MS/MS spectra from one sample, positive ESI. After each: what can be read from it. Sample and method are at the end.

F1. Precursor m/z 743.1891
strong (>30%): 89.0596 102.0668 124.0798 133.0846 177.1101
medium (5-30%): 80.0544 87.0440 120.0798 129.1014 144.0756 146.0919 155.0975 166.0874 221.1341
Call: Small ions: 89.0596 C4H9O2+, 87.0440 C4H7O2+. Possible markers: 89.0596 (polyethylene glycol unit). Retention 283 s.

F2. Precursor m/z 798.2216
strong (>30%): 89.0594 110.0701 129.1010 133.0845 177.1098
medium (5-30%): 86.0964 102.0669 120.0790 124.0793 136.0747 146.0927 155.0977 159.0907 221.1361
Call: Small ions: 89.0594 C4H9O2+, 86.0964 C5H12N+. Possible markers: 89.0594 (polyethylene glycol unit), 86.0964 (leucine or isoleucine immonium). Retention 287 s.

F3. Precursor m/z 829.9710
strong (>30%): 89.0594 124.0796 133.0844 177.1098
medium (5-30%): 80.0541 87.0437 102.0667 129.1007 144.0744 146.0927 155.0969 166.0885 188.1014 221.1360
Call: Small ions: 89.0594 C4H9O2+, 87.0437 C4H7O2+. Possible markers: 89.0594 (polyethylene glycol unit). Retention 287 s.

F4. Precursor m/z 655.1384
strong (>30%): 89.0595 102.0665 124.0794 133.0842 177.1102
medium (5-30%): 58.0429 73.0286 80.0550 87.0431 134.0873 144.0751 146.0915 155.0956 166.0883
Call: Small ions: 89.0595 C4H9O2+, 87.0431 C4H7O2+, 73.0286 C3H5O2+. Possible markers: 89.0595 (polyethylene glycol unit). Retention 278 s.

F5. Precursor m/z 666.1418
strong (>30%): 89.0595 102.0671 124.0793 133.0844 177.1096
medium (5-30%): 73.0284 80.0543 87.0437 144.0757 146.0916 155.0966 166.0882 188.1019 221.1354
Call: Small ions: 89.0595 C4H9O2+, 87.0437 C4H7O2+, 73.0284 C3H5O2+. Possible markers: 89.0595 (polyethylene glycol unit). Retention 278 s.

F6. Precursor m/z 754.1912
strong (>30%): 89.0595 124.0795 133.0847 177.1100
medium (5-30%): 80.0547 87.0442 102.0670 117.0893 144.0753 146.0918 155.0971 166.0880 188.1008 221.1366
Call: Small ions: 89.0595 C4H9O2+, 87.0442 C4H7O2+. Possible markers: 89.0595 (polyethylene glycol unit). Retention 283 s.

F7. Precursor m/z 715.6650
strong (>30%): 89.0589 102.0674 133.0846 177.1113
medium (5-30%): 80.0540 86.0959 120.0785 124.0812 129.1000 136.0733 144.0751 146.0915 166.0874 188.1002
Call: Small ions: 89.0589 C4H9O2+, 86.0959 C5H12N+. Possible markers: 89.0589 (polyethylene glycol unit). Retention 282 s.

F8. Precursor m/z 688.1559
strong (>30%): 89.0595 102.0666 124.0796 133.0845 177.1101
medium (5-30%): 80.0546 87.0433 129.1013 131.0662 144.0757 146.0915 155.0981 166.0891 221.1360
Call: Small ions: 89.0595 C4H9O2+, 87.0433 C4H7O2+. Possible markers: 89.0595 (polyethylene glycol unit). Retention 280 s.

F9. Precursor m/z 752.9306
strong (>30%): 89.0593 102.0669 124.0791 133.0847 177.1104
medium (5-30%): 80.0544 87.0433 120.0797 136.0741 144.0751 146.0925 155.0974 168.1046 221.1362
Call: Small ions: 89.0593 C4H9O2+, 87.0433 C4H7O2+. Possible markers: 89.0593 (polyethylene glycol unit). Retention 284 s.

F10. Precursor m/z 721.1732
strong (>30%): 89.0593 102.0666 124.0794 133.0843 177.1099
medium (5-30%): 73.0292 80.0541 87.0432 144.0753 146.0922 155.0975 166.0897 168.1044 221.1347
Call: Small ions: 89.0593 C4H9O2+, 87.0432 C4H7O2+, 73.0292 C3H5O2+. Possible markers: 89.0593 (polyethylene glycol unit). Retention 281 s.

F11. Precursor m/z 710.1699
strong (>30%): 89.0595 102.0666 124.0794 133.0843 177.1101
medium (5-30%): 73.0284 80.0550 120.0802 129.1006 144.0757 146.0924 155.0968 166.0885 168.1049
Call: Small ions: 89.0595 C4H9O2+, 73.0284 C3H5O2+. Possible markers: 89.0595 (polyethylene glycol unit). Retention 281 s.

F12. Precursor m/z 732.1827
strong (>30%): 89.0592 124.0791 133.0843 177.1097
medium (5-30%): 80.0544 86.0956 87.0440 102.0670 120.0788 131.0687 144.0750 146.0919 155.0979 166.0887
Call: Small ions: 89.0592 C4H9O2+, 87.0440 C4H7O2+, 86.0956 C5H12N+. Possible markers: 89.0592 (polyethylene glycol unit). Retention 283 s.

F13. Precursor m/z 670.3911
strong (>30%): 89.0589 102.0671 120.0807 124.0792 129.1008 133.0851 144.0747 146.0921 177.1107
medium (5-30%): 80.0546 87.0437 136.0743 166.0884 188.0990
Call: Small ions: 144.0747 C5H10N3O2+, 89.0589 C4H9O2+, 87.0437 C4H7O2+. Possible markers: 89.0589 (polyethylene glycol unit). Retention 279 s.

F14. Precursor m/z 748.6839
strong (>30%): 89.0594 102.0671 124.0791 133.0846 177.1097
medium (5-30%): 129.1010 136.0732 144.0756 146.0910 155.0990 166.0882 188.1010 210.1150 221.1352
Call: Small ions: 89.0594 C4H9O2+. Possible markers: 89.0594 (polyethylene glycol unit). Retention 284 s.

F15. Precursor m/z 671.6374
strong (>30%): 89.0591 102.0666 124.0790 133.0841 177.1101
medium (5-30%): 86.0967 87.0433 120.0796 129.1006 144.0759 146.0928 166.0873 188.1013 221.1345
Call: Small ions: 89.0591 C4H9O2+, 87.0433 C4H7O2+, 86.0967 C5H12N+. Possible markers: 89.0591 (polyethylene glycol unit). Retention 279 s.

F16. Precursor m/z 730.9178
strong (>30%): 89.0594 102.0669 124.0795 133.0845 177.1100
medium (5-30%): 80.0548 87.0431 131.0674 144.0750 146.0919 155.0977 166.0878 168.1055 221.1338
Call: Small ions: 89.0594 C4H9O2+, 87.0431 C4H7O2+. Possible markers: 89.0594 (polyethylene glycol unit). Retention 282 s.

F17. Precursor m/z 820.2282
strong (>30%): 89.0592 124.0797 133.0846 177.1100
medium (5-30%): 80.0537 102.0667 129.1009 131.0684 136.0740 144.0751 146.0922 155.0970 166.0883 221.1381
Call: Small ions: 89.0592 C4H9O2+. Possible markers: 89.0592 (polyethylene glycol unit). Retention 287 s.

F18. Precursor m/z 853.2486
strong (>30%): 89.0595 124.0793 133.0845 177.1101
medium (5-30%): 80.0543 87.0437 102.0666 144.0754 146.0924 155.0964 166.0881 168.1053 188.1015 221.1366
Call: Small ions: 89.0595 C4H9O2+, 87.0437 C4H7O2+. Possible markers: 89.0595 (polyethylene glycol unit). Retention 288 s.

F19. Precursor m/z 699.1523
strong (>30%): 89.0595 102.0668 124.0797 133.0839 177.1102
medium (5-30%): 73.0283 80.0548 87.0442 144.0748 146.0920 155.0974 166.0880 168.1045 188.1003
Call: Small ions: 144.0748 C5H10N3O2+, 89.0595 C4H9O2+, 87.0442 C4H7O2+, 73.0283 C3H5O2+. Possible markers: 89.0595 (polyethylene glycol unit). Retention 280 s.

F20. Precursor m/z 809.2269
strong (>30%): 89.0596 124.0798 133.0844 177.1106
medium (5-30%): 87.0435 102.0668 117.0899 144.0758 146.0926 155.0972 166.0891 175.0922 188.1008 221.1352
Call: Small ions: 89.0596 C4H9O2+, 87.0435 C4H7O2+. Possible markers: 89.0596 (polyethylene glycol unit). Retention 286 s.

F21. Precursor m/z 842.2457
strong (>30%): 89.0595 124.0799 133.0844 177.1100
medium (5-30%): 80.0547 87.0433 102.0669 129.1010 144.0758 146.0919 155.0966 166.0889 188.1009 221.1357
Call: Small ions: 89.0595 C4H9O2+, 87.0433 C4H7O2+. Possible markers: 89.0595 (polyethylene glycol unit). Retention 288 s.

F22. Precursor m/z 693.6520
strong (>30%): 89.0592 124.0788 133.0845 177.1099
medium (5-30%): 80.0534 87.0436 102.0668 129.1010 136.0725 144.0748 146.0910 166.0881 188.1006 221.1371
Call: Small ions: 144.0748 C5H10N3O2+, 89.0592 C4H9O2+, 87.0436 C4H7O2+. Possible markers: 89.0592 (polyethylene glycol unit). Retention 280 s.

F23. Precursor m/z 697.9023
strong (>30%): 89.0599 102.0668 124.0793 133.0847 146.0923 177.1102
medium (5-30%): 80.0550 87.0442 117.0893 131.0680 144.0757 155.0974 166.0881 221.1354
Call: Small ions: 89.0599 C4H9O2+, 87.0442 C4H7O2+. Possible markers: 89.0599 (polyethylene glycol unit). Retention 281 s.

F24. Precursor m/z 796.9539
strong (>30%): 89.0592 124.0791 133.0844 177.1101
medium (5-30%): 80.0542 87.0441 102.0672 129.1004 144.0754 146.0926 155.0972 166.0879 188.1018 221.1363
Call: Small ions: 89.0592 C4H9O2+, 87.0441 C4H7O2+. Possible markers: 89.0592 (polyethylene glycol unit). Retention 285 s.

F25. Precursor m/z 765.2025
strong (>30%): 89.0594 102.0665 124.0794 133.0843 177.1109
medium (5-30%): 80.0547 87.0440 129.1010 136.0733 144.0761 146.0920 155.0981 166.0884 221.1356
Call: Small ions: 89.0594 C4H9O2+, 87.0440 C4H7O2+. Possible markers: 89.0594 (polyethylene glycol unit). Retention 285 s.

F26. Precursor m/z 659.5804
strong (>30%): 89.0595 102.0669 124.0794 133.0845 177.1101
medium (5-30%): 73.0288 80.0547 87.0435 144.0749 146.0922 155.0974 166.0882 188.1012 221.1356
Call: Small ions: 144.0749 C5H10N3O2+, 89.0595 C4H9O2+, 87.0435 C4H7O2+, 73.0288 C3H5O2+. Possible markers: 89.0595 (polyethylene glycol unit). Retention 286 s.

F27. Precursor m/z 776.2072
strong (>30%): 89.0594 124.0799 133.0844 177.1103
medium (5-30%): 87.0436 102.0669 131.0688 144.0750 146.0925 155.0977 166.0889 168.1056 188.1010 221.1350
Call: Small ions: 89.0594 C4H9O2+, 87.0436 C4H7O2+. Possible markers: 89.0594 (polyethylene glycol unit). Retention 284 s.

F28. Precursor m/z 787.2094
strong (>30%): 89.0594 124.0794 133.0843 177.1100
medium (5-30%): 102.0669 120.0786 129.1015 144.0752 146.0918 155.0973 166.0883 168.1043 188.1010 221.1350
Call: Small ions: 89.0594 C4H9O2+. Possible markers: 89.0594 (polyethylene glycol unit). Retention 285 s.

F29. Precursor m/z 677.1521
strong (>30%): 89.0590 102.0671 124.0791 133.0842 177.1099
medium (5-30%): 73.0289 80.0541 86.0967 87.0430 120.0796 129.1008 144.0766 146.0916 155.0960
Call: Small ions: 89.0590 C4H9O2+, 87.0430 C4H7O2+, 86.0967 C5H12N+, 73.0289 C3H5O2+. Possible markers: 89.0590 (polyethylene glycol unit), 86.0967 (leucine or isoleucine immonium). Retention 280 s.

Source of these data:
Organism: Homo sapiens
MS platform: impact
Material: intestinal biopsy
Clinical group: inflammatory bowel disease
